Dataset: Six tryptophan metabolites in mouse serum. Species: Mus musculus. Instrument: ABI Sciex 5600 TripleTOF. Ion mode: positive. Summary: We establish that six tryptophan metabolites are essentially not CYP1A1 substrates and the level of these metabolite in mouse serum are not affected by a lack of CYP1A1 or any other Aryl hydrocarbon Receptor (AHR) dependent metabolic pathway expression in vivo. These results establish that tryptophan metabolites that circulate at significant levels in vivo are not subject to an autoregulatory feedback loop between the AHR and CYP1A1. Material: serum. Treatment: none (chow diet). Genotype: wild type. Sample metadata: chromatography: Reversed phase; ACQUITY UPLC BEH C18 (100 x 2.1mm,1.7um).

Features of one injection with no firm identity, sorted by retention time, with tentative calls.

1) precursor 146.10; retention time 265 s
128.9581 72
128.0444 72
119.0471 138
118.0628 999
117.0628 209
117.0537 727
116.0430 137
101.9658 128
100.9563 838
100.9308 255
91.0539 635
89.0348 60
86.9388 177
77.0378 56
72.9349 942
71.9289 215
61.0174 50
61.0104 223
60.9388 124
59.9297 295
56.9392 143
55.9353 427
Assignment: Reads as inorganic or metal-containing ion. A better scan would help confirm this. (p = 0.78)

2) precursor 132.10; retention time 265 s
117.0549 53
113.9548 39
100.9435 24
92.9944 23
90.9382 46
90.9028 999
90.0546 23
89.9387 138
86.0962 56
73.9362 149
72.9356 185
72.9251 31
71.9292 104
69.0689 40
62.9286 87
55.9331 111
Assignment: Small ions: 86.0962 C5H12N+. The spectrum may be mixed.

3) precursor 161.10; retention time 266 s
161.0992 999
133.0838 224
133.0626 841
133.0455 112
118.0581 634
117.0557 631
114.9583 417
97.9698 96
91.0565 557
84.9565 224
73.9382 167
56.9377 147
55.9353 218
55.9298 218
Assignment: Reads as inorganic or metal-containing ion. A better scan would help confirm this. (p = 0.78)

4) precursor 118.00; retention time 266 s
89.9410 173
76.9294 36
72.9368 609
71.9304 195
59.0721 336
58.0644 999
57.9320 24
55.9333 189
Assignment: Reads as inorganic or metal-containing ion. (p = 0.80)

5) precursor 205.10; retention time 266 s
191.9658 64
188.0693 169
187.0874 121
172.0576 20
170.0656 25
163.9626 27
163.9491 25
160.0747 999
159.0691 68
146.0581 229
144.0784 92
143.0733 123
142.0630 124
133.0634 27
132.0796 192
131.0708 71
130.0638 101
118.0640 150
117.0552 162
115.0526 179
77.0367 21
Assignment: Reads as inorganic or metal-containing ion. A better scan would help confirm this. (p = 0.78)

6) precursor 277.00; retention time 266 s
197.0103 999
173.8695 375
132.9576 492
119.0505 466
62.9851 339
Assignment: Reads as inorganic or metal-containing ion. A better scan would help confirm this. (p = 0.78)

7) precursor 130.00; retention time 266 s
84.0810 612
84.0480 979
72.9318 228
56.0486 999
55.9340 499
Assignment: Reads as inorganic or metal-containing ion. A better scan would help confirm this. (p = 0.78)

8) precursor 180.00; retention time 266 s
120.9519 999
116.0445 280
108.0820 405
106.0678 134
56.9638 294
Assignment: Reads as inorganic or metal-containing ion. A better scan would help confirm this. (p = 0.78)

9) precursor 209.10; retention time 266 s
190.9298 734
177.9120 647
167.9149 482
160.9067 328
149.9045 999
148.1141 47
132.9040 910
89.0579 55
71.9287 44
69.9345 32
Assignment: Reads as inorganic or metal-containing ion. (p = 0.80)

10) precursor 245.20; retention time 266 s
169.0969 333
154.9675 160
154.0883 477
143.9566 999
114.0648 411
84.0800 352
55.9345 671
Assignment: Reads as inorganic or metal-containing ion. A better scan would help confirm this. (p = 0.78)

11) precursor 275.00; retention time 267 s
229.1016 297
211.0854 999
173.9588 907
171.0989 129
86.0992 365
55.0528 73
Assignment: Reads as inorganic or metal-containing ion. A better scan would help confirm this. (p = 0.78) The spectrum may be mixed.

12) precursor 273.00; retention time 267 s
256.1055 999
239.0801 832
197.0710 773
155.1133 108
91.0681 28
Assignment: Reads as inorganic or metal-containing ion. A better scan would help confirm this. (p = 0.78)

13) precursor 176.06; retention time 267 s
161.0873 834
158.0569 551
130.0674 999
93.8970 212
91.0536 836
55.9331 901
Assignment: Reads as inorganic or metal-containing ion. A better scan would help confirm this. (p = 0.78)

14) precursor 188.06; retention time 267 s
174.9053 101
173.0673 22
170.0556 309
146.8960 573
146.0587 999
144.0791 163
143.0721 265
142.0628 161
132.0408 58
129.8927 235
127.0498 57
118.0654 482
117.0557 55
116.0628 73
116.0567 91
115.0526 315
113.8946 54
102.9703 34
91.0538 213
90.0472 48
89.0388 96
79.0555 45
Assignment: Reads as inorganic or metal-containing ion. A better scan would help confirm this. (p = 0.78)

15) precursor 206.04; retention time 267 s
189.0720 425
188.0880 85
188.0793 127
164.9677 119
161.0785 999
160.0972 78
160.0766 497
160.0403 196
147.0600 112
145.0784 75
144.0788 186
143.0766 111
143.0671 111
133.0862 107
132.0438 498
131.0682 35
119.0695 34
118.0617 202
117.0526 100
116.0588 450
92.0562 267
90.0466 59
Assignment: Reads as inorganic or metal-containing ion. A better scan would help confirm this. (p = 0.78)

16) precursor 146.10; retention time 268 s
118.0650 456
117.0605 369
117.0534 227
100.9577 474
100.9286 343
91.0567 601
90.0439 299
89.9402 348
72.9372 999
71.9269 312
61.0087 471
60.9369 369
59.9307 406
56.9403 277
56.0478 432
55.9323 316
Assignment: Reads as inorganic or metal-containing ion. (p = 0.80)

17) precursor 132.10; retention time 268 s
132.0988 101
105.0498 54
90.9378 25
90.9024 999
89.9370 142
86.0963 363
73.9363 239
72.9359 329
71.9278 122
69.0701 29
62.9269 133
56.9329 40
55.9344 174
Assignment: Small ions: 86.0963 C5H12N+. Often a marker: 86.0963 (leucine or isoleucine immonium); isomers are possible. The spectrum may be mixed.

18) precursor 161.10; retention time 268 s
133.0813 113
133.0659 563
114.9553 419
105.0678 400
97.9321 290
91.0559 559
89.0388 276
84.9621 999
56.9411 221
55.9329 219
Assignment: Reads as inorganic or metal-containing ion. A better scan would help confirm this. (p = 0.78)

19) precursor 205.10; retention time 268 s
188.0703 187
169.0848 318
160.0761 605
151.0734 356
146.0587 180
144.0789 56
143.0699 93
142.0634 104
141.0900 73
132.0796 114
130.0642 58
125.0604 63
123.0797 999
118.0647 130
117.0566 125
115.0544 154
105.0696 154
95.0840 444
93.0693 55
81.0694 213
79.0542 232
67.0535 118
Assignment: Reads as inorganic or metal-containing ion. A better scan would help confirm this. (p = 0.78)

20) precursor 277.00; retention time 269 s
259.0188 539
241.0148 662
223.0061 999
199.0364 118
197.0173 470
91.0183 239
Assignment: Reads as inorganic or metal-containing ion. A better scan would help confirm this. (p = 0.78)

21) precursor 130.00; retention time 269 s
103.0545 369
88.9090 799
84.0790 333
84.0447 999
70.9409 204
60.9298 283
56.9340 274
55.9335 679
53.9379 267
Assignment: Reads as inorganic or metal-containing ion. (p = 0.80)

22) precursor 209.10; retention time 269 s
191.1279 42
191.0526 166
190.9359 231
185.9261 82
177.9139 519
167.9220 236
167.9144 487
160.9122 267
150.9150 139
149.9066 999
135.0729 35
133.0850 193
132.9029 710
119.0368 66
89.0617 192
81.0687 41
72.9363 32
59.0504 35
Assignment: Reads as inorganic or metal-containing ion. (p = 0.80)
